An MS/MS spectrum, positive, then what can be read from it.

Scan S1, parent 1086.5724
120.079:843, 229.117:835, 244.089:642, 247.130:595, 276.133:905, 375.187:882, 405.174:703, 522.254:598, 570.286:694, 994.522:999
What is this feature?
Unassigned. It comes off at 400 s.

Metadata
Organism or sample type: Solanum tuberosum
MS platform: maXis Impact
Flesh color: Purple
Method: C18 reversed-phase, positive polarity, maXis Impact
Strain: Purple Majesty
Treatment: Baked
Material: potato tuber
Project: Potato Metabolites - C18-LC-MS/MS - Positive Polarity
